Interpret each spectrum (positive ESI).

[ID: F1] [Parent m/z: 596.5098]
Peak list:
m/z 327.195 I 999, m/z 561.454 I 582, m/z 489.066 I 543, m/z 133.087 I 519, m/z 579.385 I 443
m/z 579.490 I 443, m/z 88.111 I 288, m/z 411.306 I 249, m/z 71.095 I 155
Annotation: Ion formula probably C32H70NO8+. Retention 4.3 min.

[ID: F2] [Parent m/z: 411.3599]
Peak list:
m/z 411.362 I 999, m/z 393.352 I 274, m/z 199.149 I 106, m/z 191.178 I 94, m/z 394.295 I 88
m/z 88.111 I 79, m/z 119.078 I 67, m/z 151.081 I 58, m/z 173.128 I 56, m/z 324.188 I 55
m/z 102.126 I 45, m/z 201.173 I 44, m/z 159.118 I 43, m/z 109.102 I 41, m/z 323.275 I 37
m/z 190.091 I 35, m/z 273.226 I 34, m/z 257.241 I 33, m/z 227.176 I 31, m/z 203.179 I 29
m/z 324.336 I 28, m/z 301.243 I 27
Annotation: Ion formula C29H47O+; adduct and structure open. Retention 4.7 min.

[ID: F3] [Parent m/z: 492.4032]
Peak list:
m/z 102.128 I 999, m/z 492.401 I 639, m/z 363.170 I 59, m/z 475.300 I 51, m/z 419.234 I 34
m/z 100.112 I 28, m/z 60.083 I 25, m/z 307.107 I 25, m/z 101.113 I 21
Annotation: Small ions: 102.128 C6H16N+. Tentative formulas, best first: C30H54NO4+ (51% of fragment height). Top candidate: [M+H]+ of C30H53NO4. Retention 3.5 min.

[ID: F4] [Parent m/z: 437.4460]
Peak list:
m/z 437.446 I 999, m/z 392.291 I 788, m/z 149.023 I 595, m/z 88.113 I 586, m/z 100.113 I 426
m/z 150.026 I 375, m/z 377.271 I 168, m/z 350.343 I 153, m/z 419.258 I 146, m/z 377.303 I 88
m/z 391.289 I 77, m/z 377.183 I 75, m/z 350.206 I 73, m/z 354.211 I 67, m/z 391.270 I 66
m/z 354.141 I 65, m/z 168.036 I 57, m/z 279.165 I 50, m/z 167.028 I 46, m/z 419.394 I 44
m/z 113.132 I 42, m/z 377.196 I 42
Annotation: Ion formula probably C28H57N2O+. A better scan would help confirm this. Retention 4.4 min.

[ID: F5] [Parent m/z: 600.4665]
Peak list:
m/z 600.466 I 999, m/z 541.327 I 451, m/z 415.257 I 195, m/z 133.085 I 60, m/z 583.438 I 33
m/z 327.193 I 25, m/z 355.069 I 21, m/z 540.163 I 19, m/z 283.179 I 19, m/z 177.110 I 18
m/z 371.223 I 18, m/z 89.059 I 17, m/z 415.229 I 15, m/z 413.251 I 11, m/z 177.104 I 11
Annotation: Ion formula probably C30H66NO10+. This spectrum alone may not be enough to confirm it. Retention 3.5 min.

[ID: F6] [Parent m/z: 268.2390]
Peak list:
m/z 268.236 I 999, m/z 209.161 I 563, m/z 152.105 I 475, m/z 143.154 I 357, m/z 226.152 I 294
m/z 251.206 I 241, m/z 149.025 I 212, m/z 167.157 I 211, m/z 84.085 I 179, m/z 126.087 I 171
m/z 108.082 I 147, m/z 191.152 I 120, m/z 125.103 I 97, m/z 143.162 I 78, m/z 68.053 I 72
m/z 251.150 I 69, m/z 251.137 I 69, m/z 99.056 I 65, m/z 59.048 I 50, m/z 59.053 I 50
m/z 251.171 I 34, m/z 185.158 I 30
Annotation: Small ions: 143.154 C8H19N2+, 99.056 C4H7N2O+. Retention 4.4 min.

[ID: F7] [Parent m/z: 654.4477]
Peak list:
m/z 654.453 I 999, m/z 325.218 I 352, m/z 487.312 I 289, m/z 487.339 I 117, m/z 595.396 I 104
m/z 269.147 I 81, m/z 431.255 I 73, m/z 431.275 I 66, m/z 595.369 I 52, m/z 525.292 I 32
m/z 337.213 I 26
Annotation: Ion formula probably C43H60NO4+. A better scan would help confirm this. Retention 4.7 min.

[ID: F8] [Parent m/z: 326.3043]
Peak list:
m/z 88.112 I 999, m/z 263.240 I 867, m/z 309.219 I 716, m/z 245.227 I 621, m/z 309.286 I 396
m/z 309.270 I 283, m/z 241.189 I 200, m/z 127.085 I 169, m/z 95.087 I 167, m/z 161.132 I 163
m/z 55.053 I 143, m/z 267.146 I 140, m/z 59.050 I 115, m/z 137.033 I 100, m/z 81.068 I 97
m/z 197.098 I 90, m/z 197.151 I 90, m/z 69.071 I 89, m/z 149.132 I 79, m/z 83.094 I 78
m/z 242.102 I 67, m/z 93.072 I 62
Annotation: Likely formula C20H39NO2 ([M+H]+, ion C20H40NO2+). Retention 4.6 min.

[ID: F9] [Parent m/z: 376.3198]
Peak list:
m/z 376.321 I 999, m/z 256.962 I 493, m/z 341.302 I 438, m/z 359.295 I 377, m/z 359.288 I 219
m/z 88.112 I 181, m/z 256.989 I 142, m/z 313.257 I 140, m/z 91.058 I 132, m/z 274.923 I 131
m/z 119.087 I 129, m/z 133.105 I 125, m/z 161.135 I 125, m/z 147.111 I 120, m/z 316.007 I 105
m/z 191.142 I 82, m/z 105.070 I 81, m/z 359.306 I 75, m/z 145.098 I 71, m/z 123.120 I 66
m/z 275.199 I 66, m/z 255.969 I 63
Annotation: Ion formula probably C24H42NO2+. Retention 4.7 min.

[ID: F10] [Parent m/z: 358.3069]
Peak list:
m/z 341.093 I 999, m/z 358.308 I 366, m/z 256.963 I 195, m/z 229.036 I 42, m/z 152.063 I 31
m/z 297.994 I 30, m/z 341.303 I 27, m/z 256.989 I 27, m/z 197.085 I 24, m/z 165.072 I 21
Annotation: Ion formula C22H41NNaO+; adduct and structure open. This ion alone may not settle the call. Some main peaks are unassigned, so the spectrum may be mixed. Retention 3.8 min.

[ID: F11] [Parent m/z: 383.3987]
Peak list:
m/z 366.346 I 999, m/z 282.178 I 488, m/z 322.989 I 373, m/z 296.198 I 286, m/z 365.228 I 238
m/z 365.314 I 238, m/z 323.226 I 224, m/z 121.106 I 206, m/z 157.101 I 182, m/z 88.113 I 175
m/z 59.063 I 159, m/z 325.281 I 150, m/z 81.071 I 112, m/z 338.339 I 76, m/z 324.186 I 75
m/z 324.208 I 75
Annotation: Small ions: 157.101 C12H13+, 88.113 C5H14N+, 81.071 C6H9+. Retention 4.5 min.

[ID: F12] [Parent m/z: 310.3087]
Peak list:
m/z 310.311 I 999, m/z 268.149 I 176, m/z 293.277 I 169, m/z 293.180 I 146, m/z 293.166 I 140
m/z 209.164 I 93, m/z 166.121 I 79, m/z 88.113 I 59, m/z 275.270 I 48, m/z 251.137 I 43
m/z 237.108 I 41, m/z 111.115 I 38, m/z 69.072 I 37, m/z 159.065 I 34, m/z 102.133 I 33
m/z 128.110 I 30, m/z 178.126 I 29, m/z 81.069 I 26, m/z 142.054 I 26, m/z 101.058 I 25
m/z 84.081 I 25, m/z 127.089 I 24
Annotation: Ion formula probably C20H40NO+. This spectrum alone may not be enough to confirm it. Retention 3.5 min.

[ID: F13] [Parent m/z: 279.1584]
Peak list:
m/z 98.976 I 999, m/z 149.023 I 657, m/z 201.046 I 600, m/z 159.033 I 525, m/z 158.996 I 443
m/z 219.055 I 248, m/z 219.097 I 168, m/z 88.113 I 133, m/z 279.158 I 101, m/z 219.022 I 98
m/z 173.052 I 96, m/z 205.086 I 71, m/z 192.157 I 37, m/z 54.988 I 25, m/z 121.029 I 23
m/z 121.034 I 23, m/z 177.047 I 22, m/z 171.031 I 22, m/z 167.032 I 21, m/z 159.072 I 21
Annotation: Reads as calcium adduct ion (CaC10H27N2O4+). Retention 4.5 min.

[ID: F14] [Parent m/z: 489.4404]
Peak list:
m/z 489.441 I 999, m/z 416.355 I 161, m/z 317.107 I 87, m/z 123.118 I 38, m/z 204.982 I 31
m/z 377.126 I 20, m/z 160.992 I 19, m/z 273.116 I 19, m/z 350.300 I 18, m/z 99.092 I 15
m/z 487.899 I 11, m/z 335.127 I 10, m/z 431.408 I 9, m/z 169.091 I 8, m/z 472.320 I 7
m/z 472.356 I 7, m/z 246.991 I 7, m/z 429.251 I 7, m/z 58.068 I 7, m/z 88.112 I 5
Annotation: Ion formula probably C31H57N2O2+. Retention 4.3 min.
Peak assignments: 99.092 C5H11N2+; 123.118 C9H15+; 416.355 C27H46NO2+ (loss of C4H11N); 489.441 C31H57N2O2+ (precursor)

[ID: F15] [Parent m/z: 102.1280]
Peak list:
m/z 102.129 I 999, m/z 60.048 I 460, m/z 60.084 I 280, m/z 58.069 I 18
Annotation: Ion formula probably C6H16N+. Retention 4.4 min.

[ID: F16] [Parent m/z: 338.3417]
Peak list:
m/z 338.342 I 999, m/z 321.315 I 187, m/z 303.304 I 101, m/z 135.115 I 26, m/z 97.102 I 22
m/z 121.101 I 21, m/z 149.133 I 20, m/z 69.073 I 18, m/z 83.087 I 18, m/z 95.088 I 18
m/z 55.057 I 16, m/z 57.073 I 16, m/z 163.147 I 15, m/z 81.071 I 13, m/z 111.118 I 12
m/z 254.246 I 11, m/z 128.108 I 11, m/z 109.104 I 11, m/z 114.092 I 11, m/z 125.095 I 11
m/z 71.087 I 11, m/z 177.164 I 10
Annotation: Ion formula C22H44NO+; adduct and structure open. A better scan would help confirm this. Retention 4.5 min.
Peak assignments: 97.102 C7H13+; 121.101 C9H13+; 149.133 C11H17+; 163.147 C12H19+; 177.164 C13H21+; 254.246 C16H32NO+ (loss of C6H12); 303.304 C22H39+ (loss of H2O + NH3); 321.315 C22H41O+ (loss of NH3); 338.342 C22H44NO+ (precursor)

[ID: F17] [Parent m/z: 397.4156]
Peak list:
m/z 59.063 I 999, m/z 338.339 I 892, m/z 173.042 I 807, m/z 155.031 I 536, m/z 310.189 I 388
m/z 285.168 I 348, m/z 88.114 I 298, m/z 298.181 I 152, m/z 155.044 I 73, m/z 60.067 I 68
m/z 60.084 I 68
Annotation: Likely formula C25H53N2O ([M]+, ion C25H53N2O+). Retention 4.5 min.

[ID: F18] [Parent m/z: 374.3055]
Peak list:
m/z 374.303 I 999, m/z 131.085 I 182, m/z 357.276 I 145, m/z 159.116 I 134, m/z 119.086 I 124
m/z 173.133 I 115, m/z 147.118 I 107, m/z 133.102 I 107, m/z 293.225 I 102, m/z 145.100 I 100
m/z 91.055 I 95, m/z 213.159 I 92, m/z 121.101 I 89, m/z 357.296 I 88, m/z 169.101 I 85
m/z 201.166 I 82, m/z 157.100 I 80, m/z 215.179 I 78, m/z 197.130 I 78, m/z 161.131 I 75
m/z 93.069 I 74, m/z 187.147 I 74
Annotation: Ion formula probably C24H40NO2+. Retention 4.3 min.
Peak assignments: 91.055 C7H7+; 93.069 C7H9+; 119.086 C9H11+; 121.101 C9H13+; 131.085 C10H11+; 133.102 C10H13+; 157.100 C12H13+; 159.116 C12H15+; 169.101 C13H13+; 173.133 C13H17+; 215.179 C16H23+; 293.225 C22H29+ (loss of C2H11NO2); 374.303 C24H40NO2+ (precursor)

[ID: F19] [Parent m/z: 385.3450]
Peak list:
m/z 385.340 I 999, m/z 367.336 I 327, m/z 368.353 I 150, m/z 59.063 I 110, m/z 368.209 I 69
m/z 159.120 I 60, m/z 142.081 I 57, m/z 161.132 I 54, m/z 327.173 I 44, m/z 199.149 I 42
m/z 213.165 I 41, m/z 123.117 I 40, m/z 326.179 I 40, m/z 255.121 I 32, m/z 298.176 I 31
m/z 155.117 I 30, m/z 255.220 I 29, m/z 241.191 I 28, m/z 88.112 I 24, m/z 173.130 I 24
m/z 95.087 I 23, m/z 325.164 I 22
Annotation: Precursor loses H2O to 367.336. Small ions: 123.117 C9H15+, 88.112 C5H14N+. Retention 3.8 min.

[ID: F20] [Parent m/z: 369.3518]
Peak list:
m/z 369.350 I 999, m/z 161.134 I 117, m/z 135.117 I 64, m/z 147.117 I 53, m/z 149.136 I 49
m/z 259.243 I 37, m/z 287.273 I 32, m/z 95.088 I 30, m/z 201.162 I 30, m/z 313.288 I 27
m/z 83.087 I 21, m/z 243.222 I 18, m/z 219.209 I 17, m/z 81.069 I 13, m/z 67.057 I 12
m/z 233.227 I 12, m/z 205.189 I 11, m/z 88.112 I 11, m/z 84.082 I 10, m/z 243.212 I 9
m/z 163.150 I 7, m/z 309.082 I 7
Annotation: Ion formula C27H45+; adduct and structure open. Retention 4.0 min.

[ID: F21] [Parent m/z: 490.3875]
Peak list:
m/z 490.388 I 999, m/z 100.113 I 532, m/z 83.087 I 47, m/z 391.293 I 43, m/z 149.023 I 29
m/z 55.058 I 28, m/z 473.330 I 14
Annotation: Likely formula C30H51NO4 ([M+H]+, ion C30H52NO4+). Retention 4.7 min.
Peak assignments: 100.113 C6H14N+; 149.023 C8H5O3+; 490.388 C30H52NO4+ (precursor)

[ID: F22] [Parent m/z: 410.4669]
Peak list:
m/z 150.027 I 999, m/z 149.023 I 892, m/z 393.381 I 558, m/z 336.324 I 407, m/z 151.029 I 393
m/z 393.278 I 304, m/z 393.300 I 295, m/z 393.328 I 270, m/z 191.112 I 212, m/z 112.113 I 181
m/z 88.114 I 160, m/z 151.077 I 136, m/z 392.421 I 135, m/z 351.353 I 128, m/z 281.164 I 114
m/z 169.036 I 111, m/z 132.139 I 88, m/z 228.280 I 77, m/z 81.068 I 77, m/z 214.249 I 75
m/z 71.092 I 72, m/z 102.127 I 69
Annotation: Small ions: 132.139 C7H18NO+, 112.113 C7H14N+, 102.127 C6H16N+. Retention 4.7 min.

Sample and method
Organism or sample type: Mus musculus
Sample metadata: health: diabetic; material: sciatic nerve; genotype: db/db; enos background: +/+
Dataset: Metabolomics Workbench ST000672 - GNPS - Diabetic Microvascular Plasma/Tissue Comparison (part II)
